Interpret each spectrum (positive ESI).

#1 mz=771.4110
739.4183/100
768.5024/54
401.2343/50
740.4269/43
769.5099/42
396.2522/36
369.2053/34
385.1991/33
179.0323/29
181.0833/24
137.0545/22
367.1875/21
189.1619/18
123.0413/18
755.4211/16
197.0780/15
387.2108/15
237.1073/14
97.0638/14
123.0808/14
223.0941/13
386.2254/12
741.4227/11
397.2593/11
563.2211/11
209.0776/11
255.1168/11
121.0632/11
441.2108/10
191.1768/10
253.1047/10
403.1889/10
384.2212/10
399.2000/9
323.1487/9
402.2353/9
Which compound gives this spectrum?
Not annotated. Retention 326 s.

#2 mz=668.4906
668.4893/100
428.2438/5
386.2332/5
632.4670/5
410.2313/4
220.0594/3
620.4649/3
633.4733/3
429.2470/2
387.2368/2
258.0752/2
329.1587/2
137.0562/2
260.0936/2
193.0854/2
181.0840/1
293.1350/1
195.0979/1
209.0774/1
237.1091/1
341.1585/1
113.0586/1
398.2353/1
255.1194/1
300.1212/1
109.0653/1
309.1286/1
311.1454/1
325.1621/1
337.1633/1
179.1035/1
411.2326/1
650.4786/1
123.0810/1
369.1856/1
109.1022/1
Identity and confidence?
Neutral losses: H2O to 650.4786, 2 H2O to 632.4670. Fragments with one fitting formula: 109.0653 C7H9O+. Retention 328 s.

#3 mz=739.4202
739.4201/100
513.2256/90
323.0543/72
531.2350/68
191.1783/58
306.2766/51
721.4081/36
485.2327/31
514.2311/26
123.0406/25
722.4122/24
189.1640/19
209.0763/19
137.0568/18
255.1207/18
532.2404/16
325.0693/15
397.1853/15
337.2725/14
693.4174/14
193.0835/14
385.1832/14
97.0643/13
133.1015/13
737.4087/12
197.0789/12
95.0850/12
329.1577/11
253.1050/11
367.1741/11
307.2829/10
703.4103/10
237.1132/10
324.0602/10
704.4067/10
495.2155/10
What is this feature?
Neutral losses: H2O to 721.4081. Fragments with one fitting formula: 133.1015 C10H13+, 95.0850 C7H11+. Retention 345 s.

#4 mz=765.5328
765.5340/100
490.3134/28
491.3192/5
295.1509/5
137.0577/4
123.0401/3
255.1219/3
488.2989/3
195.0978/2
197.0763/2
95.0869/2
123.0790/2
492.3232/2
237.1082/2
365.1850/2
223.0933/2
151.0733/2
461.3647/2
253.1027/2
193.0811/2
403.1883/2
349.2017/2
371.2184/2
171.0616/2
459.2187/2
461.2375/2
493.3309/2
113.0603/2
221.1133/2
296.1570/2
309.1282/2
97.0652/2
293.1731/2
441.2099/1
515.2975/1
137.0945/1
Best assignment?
Fragments with one fitting formula: 113.0603 C6H9O2+, 97.0652 C6H9O+. Retention 360 s.

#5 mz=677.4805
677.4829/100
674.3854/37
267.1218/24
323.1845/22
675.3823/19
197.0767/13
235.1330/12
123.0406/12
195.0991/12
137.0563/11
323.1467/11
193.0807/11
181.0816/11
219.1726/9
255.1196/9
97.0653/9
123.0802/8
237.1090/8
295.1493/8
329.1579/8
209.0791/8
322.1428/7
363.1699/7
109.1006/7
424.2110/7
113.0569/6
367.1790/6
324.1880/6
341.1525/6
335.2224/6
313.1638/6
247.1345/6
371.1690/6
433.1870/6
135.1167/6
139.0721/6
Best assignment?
Fragments with one fitting formula: 135.1167 C10H15+, 109.1006 C8H13+, 97.0653 C6H9O+. Retention 362 s.

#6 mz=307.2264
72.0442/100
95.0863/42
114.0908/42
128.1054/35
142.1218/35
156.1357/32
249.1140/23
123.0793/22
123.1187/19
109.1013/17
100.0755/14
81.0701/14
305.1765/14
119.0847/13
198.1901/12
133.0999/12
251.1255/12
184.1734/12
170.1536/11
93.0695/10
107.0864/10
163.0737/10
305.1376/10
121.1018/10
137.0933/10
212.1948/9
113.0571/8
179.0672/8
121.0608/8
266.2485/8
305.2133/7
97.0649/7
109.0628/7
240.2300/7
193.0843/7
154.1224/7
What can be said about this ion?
Fragments with one fitting formula: 121.1018 C9H13+, 119.0847 C9H11+, 109.1013 C8H13+, 107.0864 C8H11+, 95.0863 C7H11+, 93.0695 C7H9+, 81.0701 C6H9+, 72.0442 C3H6NO+. Retention 375 s.

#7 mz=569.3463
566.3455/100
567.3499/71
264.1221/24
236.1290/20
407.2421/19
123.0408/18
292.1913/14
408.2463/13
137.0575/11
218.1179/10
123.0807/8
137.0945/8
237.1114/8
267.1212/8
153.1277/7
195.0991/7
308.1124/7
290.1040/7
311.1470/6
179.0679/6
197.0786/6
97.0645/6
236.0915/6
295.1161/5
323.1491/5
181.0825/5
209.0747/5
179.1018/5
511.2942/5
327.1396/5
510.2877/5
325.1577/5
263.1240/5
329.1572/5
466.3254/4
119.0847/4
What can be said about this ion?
Best ion formula, uncertain: C34H49O7+. This ion alone may not settle the call. Some main peaks are unassigned, so the spectrum may be mixed. Retention 376 s.

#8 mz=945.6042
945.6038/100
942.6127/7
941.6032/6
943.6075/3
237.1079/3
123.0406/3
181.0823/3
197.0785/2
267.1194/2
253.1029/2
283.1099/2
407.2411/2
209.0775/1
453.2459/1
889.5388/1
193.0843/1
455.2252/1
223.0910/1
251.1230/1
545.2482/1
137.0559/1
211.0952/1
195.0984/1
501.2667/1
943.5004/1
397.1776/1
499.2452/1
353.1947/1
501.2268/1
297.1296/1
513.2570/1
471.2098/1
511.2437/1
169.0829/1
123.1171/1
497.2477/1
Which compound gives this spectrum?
Neutral losses: C4H8 to 889.5388. Fragments with one fitting formula: 123.1171 C9H15+. Retention 420 s.

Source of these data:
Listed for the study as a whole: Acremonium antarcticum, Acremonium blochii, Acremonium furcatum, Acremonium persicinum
Mass spectrometer: impact HD
Preparation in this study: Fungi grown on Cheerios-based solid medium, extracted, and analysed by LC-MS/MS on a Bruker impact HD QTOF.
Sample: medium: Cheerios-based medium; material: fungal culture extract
Title: Metabolomic fungi samples grown on a Cheerios-based medium UPDATED
Keywords: Metabolomic, fungi, Microbes, Cheerios
